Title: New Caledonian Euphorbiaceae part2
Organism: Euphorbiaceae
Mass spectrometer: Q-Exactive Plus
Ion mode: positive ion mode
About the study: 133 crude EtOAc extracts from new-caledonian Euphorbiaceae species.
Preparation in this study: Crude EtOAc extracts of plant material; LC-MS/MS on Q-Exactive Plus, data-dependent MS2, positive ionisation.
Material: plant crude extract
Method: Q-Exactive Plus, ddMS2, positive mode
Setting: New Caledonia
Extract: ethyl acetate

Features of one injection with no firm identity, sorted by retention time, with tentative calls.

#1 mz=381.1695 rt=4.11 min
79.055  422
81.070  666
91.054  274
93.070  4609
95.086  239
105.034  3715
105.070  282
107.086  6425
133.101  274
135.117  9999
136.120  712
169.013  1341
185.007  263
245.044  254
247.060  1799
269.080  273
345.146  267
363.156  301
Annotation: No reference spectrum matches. Formula: undetermined. Fragments with one fitting formula: 107.086 C8H11+, 93.070 C7H9+, 81.070 C6H9+.

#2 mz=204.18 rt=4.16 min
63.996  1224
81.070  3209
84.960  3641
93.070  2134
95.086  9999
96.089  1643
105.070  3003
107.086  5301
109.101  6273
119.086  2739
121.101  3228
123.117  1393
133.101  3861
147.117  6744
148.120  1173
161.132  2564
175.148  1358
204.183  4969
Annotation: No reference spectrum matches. Formula: undetermined.

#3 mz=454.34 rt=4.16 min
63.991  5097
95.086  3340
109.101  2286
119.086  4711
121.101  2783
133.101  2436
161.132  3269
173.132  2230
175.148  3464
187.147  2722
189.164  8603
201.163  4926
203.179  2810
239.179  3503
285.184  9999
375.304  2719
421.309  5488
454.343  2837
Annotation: Best ion formula, uncertain: C30H45O3+. The selected precursor is its M+1 isotope peak.

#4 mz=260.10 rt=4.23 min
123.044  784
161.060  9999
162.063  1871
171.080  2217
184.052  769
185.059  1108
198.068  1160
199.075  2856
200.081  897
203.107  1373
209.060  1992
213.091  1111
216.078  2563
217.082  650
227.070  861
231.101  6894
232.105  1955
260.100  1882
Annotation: [M+H]+ of C15H14O4, probably Yangonin, COc1ccc(C=Cc2cc(OC)cc(=O)o2)cc1. Class: Kavalactones. The selected precursor is its M+1 isotope peak.

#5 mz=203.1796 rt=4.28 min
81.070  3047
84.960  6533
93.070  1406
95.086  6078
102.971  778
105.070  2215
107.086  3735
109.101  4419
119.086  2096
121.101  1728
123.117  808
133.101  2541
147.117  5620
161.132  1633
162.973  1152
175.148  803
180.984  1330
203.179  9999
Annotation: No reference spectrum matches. Formula: undetermined. Fragments with one fitting formula: 161.132 C12H17+, 147.117 C11H15+, 123.117 C9H15+, 119.086 C9H11+, 109.101 C8H13+, 107.086 C8H11+, 105.070 C8H9+, 95.086 C7H11+, 93.070 C7H9+, 81.070 C6H9+.

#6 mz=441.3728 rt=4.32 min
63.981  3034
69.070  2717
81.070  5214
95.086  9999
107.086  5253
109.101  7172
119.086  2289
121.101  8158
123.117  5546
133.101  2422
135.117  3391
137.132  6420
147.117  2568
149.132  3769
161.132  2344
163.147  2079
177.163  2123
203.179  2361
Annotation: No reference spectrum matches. Formula: undetermined. Fragments with one fitting formula: 149.132 C11H17+, 147.117 C11H15+, 137.132 C10H17+, 123.117 C9H15+, 119.086 C9H11+, 109.101 C8H13+, 107.086 C8H11+, 95.086 C7H11+, 81.070 C6H9+, 69.070 C5H9+.

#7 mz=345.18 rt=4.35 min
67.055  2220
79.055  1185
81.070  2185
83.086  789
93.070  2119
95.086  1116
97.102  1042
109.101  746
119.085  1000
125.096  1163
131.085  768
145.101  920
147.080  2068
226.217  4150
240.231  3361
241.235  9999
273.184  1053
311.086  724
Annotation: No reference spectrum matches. Formula: undetermined. Fragments with one fitting formula: 145.101 C11H13+, 131.085 C10H11+, 125.096 C8H13O+, 119.085 C9H11+, 109.101 C8H13+, 97.102 C7H13+, 95.086 C7H11+, 93.070 C7H9+, 83.086 C6H11+, 81.070 C6H9+, 79.055 C6H7+, 67.055 C5H7+.

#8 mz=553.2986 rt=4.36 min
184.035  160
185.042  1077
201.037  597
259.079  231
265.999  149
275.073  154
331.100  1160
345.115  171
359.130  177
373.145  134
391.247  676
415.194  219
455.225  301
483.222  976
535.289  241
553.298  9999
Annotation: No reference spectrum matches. Formula: undetermined.

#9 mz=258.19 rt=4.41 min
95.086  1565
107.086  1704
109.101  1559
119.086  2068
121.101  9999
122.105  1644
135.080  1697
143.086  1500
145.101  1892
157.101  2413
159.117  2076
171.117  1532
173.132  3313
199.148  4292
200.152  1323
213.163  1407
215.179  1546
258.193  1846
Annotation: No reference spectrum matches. Formula: undetermined. Fragments with one fitting formula: 109.101 C8H13+, 95.086 C7H11+.

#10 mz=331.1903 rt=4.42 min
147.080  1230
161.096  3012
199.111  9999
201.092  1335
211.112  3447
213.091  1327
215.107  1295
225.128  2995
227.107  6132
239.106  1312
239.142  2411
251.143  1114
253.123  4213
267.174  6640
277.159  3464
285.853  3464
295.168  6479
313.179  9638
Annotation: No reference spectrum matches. Formula: undetermined.

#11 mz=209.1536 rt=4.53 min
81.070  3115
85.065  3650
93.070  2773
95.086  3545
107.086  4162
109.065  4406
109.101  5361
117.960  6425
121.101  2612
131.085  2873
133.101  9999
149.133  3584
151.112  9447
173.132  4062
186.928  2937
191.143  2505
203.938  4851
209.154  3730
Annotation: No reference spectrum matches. Formula: undetermined. Fragments with one fitting formula: 151.112 C10H15O+, 149.133 C11H17+, 109.101 C8H13+, 109.065 C7H9O+, 107.086 C8H11+, 95.086 C7H11+, 93.070 C7H9+, 85.065 C5H9O+, 81.070 C6H9+.

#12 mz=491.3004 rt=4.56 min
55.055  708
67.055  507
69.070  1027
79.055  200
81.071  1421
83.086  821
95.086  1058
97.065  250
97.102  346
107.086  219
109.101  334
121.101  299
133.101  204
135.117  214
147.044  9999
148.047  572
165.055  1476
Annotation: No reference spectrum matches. Formula: undetermined. Fragments with one fitting formula: 95.086 C7H11+, 83.086 C6H11+, 69.070 C5H9+, 67.055 C5H7+, 55.055 C4H7+.

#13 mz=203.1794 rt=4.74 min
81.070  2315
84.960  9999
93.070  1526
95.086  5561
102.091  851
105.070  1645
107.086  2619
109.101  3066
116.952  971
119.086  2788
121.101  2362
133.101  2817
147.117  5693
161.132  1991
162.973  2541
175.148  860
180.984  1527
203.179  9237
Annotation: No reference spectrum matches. Formula: undetermined. Fragments with one fitting formula: 161.132 C12H17+, 147.117 C11H15+, 119.086 C9H11+, 109.101 C8H13+, 107.086 C8H11+, 105.070 C8H9+, 95.086 C7H11+, 93.070 C7H9+, 81.070 C6H9+.

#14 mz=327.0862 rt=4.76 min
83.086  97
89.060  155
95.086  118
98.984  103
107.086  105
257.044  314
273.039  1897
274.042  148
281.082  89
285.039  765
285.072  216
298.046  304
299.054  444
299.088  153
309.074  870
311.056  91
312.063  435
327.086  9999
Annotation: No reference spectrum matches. Formula: undetermined. Fragments with one fitting formula: 107.086 C8H11+, 95.086 C7H11+, 89.060 C4H9O2+, 83.086 C6H11+.

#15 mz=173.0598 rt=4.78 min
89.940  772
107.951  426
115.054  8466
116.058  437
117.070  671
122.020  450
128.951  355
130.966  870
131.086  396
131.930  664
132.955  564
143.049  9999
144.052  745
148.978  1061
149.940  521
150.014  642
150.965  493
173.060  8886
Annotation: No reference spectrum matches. Formula: undetermined. Fragments with one fitting formula: 143.049 C10H7O+, 117.070 C9H9+, 115.054 C9H7+.

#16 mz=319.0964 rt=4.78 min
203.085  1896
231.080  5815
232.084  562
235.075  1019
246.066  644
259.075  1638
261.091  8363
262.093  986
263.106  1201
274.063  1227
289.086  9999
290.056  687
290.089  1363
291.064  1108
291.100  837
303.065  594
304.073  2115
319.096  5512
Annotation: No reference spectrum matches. Formula: undetermined.

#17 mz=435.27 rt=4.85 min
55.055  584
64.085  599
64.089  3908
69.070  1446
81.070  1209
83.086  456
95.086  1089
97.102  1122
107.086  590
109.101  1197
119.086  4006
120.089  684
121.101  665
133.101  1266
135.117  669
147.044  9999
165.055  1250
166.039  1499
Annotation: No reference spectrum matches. Formula: undetermined. Fragments with one fitting formula: 119.086 C9H11+, 109.101 C8H13+, 107.086 C8H11+, 97.102 C7H13+, 95.086 C7H11+, 81.070 C6H9+, 69.070 C5H9+.

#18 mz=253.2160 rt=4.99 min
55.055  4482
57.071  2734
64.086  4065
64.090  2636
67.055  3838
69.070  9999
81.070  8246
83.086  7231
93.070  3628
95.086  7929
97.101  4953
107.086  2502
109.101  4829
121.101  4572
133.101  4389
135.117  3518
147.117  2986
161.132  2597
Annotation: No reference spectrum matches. Formula: undetermined. Fragments with one fitting formula: 109.101 C8H13+, 107.086 C8H11+, 97.101 C7H13+, 95.086 C7H11+, 93.070 C7H9+, 83.086 C6H11+, 81.070 C6H9+, 69.070 C5H9+, 67.055 C5H7+.

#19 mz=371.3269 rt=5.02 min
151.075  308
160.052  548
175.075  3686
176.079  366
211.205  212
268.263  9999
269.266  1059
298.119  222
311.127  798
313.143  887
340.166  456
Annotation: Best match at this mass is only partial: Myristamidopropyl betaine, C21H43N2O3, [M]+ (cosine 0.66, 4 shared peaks). Formula: undetermined.

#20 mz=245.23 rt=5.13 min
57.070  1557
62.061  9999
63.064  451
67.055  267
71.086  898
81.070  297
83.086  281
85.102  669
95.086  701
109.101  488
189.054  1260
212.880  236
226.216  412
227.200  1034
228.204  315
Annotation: Likely N-lauroylethanolamine, CCCCCCCCCCCC(=O)NCCO or a close isomer (C14H29NO2, [M+H]+). The selected precursor is its M+1 isotope peak.

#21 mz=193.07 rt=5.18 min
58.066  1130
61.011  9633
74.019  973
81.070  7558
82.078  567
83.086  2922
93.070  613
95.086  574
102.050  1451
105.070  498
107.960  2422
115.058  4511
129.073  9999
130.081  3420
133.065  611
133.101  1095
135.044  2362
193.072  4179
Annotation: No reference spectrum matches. Formula: undetermined. Fragments with one fitting formula: 95.086 C7H11+, 93.070 C7H9+, 81.070 C6H9+.

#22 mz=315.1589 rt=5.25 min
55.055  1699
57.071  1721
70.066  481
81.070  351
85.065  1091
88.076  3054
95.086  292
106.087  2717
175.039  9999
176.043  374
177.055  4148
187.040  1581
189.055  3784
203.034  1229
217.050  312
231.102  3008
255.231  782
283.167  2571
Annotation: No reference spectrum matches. Formula: undetermined. Fragments with one fitting formula: 106.087 C4H12NO2+, 88.076 C4H10NO+, 85.065 C5H9O+.

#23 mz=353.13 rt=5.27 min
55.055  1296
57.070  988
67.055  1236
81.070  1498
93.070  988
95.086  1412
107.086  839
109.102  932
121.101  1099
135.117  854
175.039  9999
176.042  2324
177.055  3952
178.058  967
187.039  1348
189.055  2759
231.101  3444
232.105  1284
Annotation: Likely calcium adduct ion: CaC13H29O6S+.

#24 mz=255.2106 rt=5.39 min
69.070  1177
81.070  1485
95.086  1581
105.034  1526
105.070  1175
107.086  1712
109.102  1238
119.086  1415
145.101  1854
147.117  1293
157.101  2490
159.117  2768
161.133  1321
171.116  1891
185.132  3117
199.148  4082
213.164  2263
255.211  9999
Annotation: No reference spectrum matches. Formula: undetermined. Fragments with one fitting formula: 161.133 C12H17+, 159.117 C12H15+, 157.101 C12H13+, 147.117 C11H15+, 145.101 C11H13+, 119.086 C9H11+, 109.102 C8H13+, 107.086 C8H11+, 105.070 C8H9+, 95.086 C7H11+, 81.070 C6H9+, 69.070 C5H9+.

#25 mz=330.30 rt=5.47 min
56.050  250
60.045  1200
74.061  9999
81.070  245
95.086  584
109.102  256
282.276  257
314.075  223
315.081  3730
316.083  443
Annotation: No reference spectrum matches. Formula: undetermined. Fragments with one fitting formula: 95.086 C7H11+, 74.061 C3H8NO+.
